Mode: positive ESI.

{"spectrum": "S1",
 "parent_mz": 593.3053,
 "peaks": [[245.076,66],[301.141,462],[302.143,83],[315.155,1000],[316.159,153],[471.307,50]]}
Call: Candidate ion formulas, none certain: C26H51NaO11P+, score 0.10. It comes off at 6.6 min.

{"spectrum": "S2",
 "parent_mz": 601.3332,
 "peaks": [[98.990,45],[155.015,149],[173.026,61],[199.024,52,"C8H7O6+"],[217.034,145,"C8H9O7+"],[261.032,42],[267.263,49],[301.141,61],[341.235,71,"C19H33O5+"],[341.302,1000,"C21H41O3+"],[342.308,246],[423.326,115,"C22H48O5P+"],[424.322,45],[599.352,64]]}
Call: Likely the lipid LPI 18:0 (C27H53O12P, [M+H]+). (p = 0.72). It comes off at 6.7 min.

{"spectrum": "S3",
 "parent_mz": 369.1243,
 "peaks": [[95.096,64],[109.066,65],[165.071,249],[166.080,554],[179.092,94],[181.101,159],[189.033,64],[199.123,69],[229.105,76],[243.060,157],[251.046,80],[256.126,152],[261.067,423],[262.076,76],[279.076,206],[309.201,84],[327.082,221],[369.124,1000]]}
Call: The ion is C21H22O4P+. A better scan would help confirm this. It comes off at 6.7 min.

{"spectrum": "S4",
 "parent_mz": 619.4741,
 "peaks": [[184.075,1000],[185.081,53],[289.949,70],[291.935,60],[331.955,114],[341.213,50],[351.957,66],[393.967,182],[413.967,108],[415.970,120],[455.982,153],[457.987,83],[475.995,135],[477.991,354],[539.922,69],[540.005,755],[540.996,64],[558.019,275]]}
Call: Likely formula C33H67N2O6P ([M+H]+, ion C33H68N2O6P+). Much of the strong signal is not assigned to this ion. It comes off at 6.9 min.

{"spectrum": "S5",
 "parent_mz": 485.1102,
 "peaks": [[225.018,14],[225.050,27],[227.040,18],[263.050,58],[264.059,14],[271.091,13],[273.073,12],[283.267,13],[300.070,12,"C16H14NO3S+"],[301.057,65],[302.064,13],[319.111,118],[320.116,13],[375.173,168],[376.112,13],[376.164,17],[431.240,25],[485.110,1000,"C23H21F3N2NaO3S+ (precursor)"]]}
Call: The ion is C23H21F3N2NaO3S+. Another ion of the same compound would help confirm this. (p = 0.90). It comes off at 7.1 min.

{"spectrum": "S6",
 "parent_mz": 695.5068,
 "peaks": [[146.983,66],[184.074,1000],[185.080,49],[512.439,249],[513.448,115],[636.430,123,"C34H64NNaO6P+ (C3H9N lost)"],[637.434,72,"C33H63N2NaO6P+ (C4H10 lost)"]]}
Call: The ion is C37H73N2NaO6P+. Class: Sphingolipids. A better scan would help confirm this. (p = 0.96). It comes off at 7.6 min.

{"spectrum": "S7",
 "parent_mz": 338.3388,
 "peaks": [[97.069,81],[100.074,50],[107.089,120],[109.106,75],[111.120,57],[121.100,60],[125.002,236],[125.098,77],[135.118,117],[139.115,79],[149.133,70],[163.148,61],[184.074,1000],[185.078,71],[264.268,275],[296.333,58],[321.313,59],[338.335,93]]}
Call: Candidate ion formulas, none certain: C22H44NO+, score 0.46. It comes off at 8.3 min.

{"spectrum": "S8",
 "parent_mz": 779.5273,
 "peaks": [[146.981,146],[184.075,1000,"C12H10NO+"],[185.075,60],[200.955,216],[226.948,93],[242.948,57],[310.930,58],[378.911,63],[514.469,46],[528.403,70],[528.470,480],[529.475,128],[652.467,438],[653.456,146],[654.474,78],[711.492,135],[711.534,235],[712.549,129]]}
Call: Tentative composition C41H77N2NaO8P+. Another ion of the same compound would help confirm this. (p = 0.50). It comes off at 8.4 min.

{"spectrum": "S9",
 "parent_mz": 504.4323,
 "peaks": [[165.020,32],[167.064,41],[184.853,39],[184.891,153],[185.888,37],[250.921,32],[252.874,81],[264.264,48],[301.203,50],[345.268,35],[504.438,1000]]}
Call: Tentative composition C30H59NNaO3+. Another ion of the same compound would help confirm this. It comes off at 8.5 min.

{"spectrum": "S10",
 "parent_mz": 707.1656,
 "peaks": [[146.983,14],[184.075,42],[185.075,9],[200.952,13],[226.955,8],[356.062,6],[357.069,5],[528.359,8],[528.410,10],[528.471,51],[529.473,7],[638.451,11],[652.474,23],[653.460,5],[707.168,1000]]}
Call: Likely siloxane background ion. A better scan would help confirm this. (p = 0.93). It comes off at 8.5 min.

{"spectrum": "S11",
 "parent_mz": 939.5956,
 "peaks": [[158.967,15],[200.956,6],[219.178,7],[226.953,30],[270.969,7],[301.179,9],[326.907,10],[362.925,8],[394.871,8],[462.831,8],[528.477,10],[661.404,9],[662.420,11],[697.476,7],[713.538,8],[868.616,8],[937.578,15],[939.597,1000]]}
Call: Tentative composition C51H88O13P+. A better scan would help confirm this. It comes off at 8.6 min.

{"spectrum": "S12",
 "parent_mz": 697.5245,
 "peaks": [[146.984,675,"C4H4O4P+"],[158.964,73],[184.076,168,"C12H10NO+"],[200.960,81],[226.948,146],[264.269,242,"C18H34N+"],[493.473,73],[494.484,83],[514.456,1000],[515.461,322],[516.389,86],[516.470,681],[517.480,164],[638.456,590,"C34H66NNaO6P+ (C3H9N lost)"],[639.453,227],[640.465,510,"C34H68NNaO6P+ (C3H7N lost)"],[641.465,222,"C33H67N2NaO6P+ (C4H8 lost)"],[697.522,414,"C37H75N2NaO6P+ (precursor)"]]}
Call: Likely the lipid SM 32:1;O2 (C37H75N2O6P, [M+Na]+). (p = 0.90). It comes off at 8.7 min.

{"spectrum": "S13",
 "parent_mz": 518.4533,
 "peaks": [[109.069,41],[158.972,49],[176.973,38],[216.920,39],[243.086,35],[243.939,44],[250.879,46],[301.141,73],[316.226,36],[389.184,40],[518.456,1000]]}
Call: The ion is C31H61NNaO3+. Another ion of the same compound would help confirm this. It comes off at 8.7 min.

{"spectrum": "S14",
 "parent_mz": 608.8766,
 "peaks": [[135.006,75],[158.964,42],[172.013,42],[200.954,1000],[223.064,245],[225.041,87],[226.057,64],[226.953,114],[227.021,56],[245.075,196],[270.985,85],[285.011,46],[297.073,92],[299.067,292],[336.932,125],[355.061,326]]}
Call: Likely inorganic or metal-containing ion. A better scan would help confirm this. (p = 0.78). It comes off at 8.8 min.

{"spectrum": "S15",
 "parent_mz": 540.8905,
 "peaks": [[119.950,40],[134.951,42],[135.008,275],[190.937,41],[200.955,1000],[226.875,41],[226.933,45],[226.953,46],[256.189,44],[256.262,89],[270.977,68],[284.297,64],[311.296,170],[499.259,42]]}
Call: Likely inorganic or metal-containing ion. (p = 0.80). It comes off at 8.8 min.

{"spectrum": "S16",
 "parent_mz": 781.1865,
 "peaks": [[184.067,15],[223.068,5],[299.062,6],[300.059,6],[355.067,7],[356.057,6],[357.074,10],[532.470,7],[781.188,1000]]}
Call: Likely siloxane background ion. A better scan would help confirm this. (p = 0.93). It comes off at 8.9 min.

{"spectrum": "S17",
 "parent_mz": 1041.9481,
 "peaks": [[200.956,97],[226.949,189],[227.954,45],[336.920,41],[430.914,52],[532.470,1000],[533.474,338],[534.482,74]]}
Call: The ion is C64H126N2NaO6+. Another ion of the same compound would help confirm this. Much of the strong signal is not assigned to this ion. It comes off at 9.0 min.

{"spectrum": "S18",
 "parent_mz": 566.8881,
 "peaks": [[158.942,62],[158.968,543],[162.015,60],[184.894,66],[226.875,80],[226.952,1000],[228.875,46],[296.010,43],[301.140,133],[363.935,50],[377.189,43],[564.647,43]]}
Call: Likely inorganic or metal-containing ion. A better scan would help confirm this. (p = 0.78). It comes off at 9.0 min.

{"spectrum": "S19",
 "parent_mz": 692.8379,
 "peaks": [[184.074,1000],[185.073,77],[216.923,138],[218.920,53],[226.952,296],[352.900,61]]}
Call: Likely inorganic or metal-containing ion. A better scan would help confirm this. (p = 0.78). It comes off at 9.0 min.

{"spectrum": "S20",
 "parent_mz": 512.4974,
 "peaks": [[109.107,46],[228.232,428,"C14H30NO+"],[229.235,68],[236.239,108,"C16H30N+"],[252.270,147,"C17H34N+"],[254.275,47],[264.269,1000,"C18H34N+"],[265.273,199],[266.281,419,"C18H36N+"],[267.283,58],[282.279,96,"C18H36NO+"],[284.291,500],[285.299,103],[302.308,65],[494.495,306,"C32H64NO2+ (H2O lost)"],[495.491,58]]}
Call: Likely formula C32H65NO3 ([M+H]+, ion C32H66NO3+). Class: Sphingolipids. (p = 0.91). It comes off at 9.1 min.

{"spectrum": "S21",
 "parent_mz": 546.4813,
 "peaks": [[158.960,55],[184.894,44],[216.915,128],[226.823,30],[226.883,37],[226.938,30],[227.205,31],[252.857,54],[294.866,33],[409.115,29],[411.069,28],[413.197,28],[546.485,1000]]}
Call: Tentative composition C33H65NNaO3+. A better scan would help confirm this. It comes off at 9.1 min.

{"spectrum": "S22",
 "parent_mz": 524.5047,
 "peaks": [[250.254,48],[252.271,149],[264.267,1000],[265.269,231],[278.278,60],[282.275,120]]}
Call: Candidate ion formulas, none certain: C33H66NO3+, score 0.14. It comes off at 9.1 min.

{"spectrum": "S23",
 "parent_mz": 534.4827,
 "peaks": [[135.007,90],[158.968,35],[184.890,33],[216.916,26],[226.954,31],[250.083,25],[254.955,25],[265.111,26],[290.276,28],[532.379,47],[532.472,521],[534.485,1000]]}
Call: The ion is C32H65NNaO3+. Another ion of the same compound would help confirm this. It comes off at 9.1 min.

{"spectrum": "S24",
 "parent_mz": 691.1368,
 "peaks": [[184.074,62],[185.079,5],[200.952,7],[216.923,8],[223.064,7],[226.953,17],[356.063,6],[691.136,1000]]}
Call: Likely inorganic or metal-containing ion. (p = 0.80). It comes off at 9.1 min.

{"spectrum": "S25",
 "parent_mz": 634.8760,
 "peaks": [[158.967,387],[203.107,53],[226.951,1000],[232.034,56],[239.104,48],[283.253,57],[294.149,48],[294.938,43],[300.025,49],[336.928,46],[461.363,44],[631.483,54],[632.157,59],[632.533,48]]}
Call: Likely inorganic or metal-containing ion. (p = 0.80). It comes off at 9.2 min.

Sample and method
Source given for the study: animalia
Mass spectrometer: maXis
Preparation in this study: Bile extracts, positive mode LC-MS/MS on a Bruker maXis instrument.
Material: bile
Method: positive mode LC-MS/MS, maXis
Project: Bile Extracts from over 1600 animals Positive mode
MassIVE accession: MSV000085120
